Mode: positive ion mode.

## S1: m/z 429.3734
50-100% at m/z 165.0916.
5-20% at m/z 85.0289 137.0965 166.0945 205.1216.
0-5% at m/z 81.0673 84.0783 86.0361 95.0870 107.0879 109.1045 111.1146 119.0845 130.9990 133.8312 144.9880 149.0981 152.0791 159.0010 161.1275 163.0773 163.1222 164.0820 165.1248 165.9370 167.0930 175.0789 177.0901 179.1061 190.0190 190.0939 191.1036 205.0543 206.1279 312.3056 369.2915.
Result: C29H49O2+; most likely C29H48O2 as [M+H]+. No structure assigned. Class: Prenol lipids. It comes off at 274 s.
Candidates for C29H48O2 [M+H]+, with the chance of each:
  0.19 Cc1c(C)c2c(c(C)c1O)CCC(C)(C=CCC(C)CCCC(C)CCCC(C)C)O2
  0.05 Cc1c(C)c2c(c(C)c1O)CCC(C)(CCCC(C)CCCC(C)CCC1CC1C)O2
  0.04 C=C(C)C(CCC(C)CCCC(C)C)CCC1(C)CCc2c(C)c(O)c(C)c(C)c2O1
  0.03 CCCCCCCCCCCCCC=CCC1(C)CCc2c(C)c(O)c(C)c(C)c2O1
  0.69 none of these

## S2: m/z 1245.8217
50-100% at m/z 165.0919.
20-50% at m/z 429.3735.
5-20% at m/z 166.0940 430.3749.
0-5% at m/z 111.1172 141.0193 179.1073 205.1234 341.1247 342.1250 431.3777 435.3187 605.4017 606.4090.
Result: Tentative composition C70H117O18+. Class: Prenol lipids. It comes off at 279 s.

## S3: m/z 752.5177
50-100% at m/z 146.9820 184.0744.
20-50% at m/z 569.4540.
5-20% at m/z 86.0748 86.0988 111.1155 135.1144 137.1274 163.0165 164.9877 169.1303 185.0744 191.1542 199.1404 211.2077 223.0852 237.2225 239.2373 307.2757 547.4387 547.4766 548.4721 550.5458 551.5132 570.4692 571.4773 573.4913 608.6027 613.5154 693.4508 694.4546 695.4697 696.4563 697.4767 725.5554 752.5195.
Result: C42H75NO8P+; most likely C42H74NO8P as [M+H]+. No structure assigned. This scan alone may not settle the call. It comes off at 361 s.

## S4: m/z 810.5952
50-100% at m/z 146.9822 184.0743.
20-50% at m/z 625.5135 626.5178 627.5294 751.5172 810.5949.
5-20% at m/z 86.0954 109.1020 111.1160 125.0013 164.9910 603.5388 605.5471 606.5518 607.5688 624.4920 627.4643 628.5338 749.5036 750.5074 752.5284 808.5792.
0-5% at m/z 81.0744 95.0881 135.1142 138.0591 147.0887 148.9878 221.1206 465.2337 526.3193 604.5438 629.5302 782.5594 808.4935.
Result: Probably PC 38:4, C46H84NO8P, as [M+H]+. It comes off at 335 s.

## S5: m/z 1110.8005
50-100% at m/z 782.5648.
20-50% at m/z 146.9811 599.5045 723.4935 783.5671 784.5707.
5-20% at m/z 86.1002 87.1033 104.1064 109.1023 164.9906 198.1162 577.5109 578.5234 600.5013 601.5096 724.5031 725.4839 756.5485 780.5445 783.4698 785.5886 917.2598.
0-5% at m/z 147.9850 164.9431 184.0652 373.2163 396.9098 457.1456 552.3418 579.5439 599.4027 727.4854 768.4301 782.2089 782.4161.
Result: Low-mass fragments fit 109.1023 C8H13+, 104.1064 C5H14NO+. Formula: undetermined. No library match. It comes off at 326 s.

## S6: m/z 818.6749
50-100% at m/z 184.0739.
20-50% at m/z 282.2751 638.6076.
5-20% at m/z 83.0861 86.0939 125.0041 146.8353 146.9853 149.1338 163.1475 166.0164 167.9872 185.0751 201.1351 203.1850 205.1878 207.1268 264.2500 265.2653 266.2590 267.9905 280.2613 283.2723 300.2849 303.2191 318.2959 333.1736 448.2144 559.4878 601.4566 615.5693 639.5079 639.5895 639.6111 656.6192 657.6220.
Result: Precursor loses C6H10O5 to 656.6192. Low-mass fragments fit 83.0861 C6H11+. Formula: undetermined. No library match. It comes off at 320 s.

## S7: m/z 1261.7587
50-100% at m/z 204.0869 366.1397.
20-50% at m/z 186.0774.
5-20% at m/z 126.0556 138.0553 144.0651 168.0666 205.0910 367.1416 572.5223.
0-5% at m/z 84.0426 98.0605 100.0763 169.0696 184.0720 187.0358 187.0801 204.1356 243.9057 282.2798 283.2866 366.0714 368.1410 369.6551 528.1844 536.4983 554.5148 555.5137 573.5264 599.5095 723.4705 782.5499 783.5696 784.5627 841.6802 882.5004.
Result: Low-mass fragments fit 144.0651 C6H10NO3+, 126.0556 C6H8NO2+. Formula: undetermined. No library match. It comes off at 357 s.

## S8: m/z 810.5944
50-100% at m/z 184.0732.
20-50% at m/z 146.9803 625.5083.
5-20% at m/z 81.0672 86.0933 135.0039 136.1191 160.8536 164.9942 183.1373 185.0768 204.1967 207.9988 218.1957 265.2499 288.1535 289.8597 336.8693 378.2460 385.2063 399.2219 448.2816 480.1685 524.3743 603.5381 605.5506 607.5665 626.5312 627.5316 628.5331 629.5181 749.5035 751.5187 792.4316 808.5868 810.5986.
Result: Precursor loses C3H9N to 751.5187. Probably PC 38:4, C46H84NO8P, as [M+H]+. It comes off at 304 s.

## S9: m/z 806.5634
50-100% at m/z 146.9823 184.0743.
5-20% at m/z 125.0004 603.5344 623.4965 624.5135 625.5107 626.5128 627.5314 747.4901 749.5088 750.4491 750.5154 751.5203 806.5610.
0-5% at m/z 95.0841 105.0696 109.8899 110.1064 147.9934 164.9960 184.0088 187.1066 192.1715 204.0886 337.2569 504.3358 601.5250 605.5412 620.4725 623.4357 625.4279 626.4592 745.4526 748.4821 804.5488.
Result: Tentatively the lipid PC 38:6 (C46H80NO8P, [M+H]+). It comes off at 340 s.

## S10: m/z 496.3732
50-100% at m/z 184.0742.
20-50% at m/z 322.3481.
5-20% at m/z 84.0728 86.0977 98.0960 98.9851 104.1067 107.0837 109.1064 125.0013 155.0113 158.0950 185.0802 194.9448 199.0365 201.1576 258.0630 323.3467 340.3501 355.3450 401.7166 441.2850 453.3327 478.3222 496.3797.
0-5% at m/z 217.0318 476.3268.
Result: Tentative composition C25H55NO6P+. Class: Glycerophospholipids. It comes off at 314 s.
Candidates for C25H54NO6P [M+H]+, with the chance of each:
  0.09 1-O-hexadecyl-2-C-methyl-3-phosphatidylcholine, CCCCCCCCCCCCCCCCOCC(C)(O)COP(=O)([O-])OCC[N+](C)(C)C
  0.91 none of these

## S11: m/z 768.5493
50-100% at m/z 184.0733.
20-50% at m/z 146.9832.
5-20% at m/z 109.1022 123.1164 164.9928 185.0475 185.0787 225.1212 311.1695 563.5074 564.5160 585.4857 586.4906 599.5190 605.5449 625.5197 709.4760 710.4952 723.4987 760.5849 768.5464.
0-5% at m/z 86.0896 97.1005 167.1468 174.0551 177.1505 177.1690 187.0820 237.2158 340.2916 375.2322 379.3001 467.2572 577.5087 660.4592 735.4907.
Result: C43H79NO8P+; most likely C43H78NO8P as [M+H]+. No structure assigned. Class: Glycerophospholipids. It comes off at 342 s.

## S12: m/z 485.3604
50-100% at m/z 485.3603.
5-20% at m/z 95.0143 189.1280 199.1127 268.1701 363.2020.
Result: Tentative composition C29H50NaO4+. This ion alone may not settle the call. It comes off at 351 s.

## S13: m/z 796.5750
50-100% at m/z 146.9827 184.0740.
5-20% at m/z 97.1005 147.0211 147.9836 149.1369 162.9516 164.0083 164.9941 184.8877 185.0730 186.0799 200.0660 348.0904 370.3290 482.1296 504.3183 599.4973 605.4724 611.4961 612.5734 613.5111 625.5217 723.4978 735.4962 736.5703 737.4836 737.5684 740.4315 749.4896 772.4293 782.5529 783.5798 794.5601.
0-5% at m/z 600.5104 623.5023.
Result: Tentative composition C45H81NO8P+. The selected precursor is its M+2 isotope peak. It comes off at 368 s.

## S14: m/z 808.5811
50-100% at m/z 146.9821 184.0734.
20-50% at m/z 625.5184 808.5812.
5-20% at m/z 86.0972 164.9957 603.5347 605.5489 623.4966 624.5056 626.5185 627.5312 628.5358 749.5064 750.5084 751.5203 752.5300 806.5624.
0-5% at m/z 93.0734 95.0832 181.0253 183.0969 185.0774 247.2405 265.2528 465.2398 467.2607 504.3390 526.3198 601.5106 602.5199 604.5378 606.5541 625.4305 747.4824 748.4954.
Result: Precursor loses C3H9N to 749.5064. Tentatively the lipid PC 36:2 (C44H84NO8P, [M+Na]+). This scan alone may not settle the call. It comes off at 365 s.

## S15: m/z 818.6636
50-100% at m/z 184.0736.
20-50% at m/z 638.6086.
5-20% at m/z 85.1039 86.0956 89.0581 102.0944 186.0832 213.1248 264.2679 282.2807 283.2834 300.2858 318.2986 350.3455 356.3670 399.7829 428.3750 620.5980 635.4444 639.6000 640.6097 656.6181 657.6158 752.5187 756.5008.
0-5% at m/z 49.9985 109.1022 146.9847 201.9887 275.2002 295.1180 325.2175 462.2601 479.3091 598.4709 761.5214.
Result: C46H93NO8P+; most likely C46H92NO8P as [M+H]+. No structure assigned. Class: Glycerophospholipids. It comes off at 343 s.

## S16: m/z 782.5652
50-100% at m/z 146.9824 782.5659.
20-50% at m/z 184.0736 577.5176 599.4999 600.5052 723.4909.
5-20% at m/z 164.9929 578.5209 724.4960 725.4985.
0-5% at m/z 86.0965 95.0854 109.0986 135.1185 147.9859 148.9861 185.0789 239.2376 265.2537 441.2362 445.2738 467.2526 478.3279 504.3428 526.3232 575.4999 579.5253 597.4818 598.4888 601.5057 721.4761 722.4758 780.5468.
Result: Precursor loses C3H9N to 723.4909. Probably PC 34:1, C42H82NO8P, as [M+Na]+. It comes off at 337 s.

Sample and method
Organism or sample type: Mus musculus
MS platform: impact
Material: feces
Genotype: ApoE knockout
Study: ApoE-Knockout Mice Hypoxia Antibiotics
Keywords: Fecal, Mouse, Hypoxia
